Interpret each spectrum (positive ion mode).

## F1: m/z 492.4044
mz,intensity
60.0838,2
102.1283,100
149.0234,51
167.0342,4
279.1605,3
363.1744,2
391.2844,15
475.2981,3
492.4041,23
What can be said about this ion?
Tentative composition C30H54NO4+. A better scan would help confirm this. Confidence 0.80. tR 11.4 min.

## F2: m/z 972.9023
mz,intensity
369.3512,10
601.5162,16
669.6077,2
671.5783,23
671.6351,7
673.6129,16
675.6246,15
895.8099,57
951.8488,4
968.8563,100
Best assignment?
Main product ions: 895.8099 C59H107O5+, 601.5162 C39H69O4+. Tentative composition C62H118NO6+. Likely class: Glycerolipids. Confidence 0.79. tR 11.3 min.

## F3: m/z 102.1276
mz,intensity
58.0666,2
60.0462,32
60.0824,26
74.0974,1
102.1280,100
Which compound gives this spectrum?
Tentative composition C6H16N+. tR 11.8 min.

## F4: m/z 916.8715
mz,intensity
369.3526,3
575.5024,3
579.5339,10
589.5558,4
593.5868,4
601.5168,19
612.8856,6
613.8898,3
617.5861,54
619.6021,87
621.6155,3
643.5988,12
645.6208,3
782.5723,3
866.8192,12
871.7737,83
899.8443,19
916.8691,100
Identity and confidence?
Mass differences fit NH3 to 899.8443. Fragments: 899.8443 C59H111O5+, 619.6021 C41H79O3+, 617.5861 C41H77O3+. Likely formula C59H110O5 ([M+NH4]+, ion C59H114NO5+). Confidence 0.89. tR 11.4 min.

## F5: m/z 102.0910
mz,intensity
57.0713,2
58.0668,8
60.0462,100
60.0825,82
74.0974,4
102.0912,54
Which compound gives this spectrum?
Tentative composition C5H12NO+. tR 15.5 min.

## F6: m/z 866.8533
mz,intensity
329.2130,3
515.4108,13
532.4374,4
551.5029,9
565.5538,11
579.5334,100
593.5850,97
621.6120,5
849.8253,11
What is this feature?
Mass differences fit NH3 to 849.8253. Main product ions: 593.5850 C39H77O3+, 565.5538 C37H73O3+. The ion is C55H112NO5+. Likely class: Glycerolipids. Confidence 0.99. tR 11.5 min.

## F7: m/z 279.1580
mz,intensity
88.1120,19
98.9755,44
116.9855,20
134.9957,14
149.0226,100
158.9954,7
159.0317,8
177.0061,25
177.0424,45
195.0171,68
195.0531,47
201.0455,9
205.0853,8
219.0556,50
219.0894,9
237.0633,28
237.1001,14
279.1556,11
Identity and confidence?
Fragment formulas: 205.0853 C12H13O3+, 149.0226 C8H5O3+. Likely formula C16H22O4 ([M+H]+, ion C16H23O4+). Some main peaks are unassigned, so the spectrum may be mixed. tR 11.8 min.

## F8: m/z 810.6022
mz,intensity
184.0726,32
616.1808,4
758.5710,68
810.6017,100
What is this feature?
Fragment formulas: 758.5710 C42H81NO8P+, 184.0726 C5H15NO4P+. Likely formula C46H84NO8P ([M+H]+, ion C46H85NO8P+). Likely class: Glycerophospholipids. Confidence 0.81. tR 11.4 min.

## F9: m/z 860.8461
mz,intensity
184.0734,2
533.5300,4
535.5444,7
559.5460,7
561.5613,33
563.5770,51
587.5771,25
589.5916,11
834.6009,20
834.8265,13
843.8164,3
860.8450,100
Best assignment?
Tentative composition C56H110NO4+. Confidence 0.58. tR 11.5 min.

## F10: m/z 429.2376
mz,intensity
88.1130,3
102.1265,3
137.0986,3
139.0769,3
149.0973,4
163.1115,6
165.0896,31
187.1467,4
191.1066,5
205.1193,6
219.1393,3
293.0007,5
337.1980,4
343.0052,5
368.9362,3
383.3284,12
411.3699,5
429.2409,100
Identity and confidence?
Fragments with one fitting formula: 102.1265 C6H16N+, 88.1130 C5H14N+. tR 13.1 min.

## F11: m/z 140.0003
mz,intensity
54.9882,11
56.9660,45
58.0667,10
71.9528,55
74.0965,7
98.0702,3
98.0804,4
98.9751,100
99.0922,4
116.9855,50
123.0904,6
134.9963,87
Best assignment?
Reads as inorganic or metal-containing ion. Confidence 0.80. tR 17.8 min.

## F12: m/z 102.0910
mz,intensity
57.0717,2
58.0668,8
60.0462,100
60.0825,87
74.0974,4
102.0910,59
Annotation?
Tentative composition C5H12NO+. tR 14.3 min.

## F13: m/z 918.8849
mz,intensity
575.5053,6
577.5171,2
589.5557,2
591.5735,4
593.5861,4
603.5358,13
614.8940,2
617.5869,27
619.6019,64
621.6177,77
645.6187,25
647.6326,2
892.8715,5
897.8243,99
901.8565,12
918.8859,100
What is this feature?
Mass differences fit NH3 to 901.8565. Peaks explained: 901.8565 C59H113O5+, 892.8715 C57H114NO5+, 645.6187 C43H81O3+, 621.6177 C41H81O3+, 619.6019 C41H79O3+, 617.5869 C41H77O3+. The ion is C59H116NO5+. Likely class: Glycerolipids. Confidence 0.99. tR 11.6 min.

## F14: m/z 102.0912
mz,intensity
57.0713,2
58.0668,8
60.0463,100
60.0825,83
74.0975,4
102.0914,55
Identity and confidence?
Tentative composition C5H12NO+. tR 17.0 min.

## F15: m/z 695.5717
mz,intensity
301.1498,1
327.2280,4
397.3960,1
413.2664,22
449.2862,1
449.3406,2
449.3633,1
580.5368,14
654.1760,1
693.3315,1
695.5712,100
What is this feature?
Tentative composition C47H76NaO2+. A better scan would help confirm this. tR 11.3 min.

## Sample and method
Sample origin: Mus musculus
Treatment: maternal Western high-fat diet, no BPA
Material: plasma
Time: 10 months
Study: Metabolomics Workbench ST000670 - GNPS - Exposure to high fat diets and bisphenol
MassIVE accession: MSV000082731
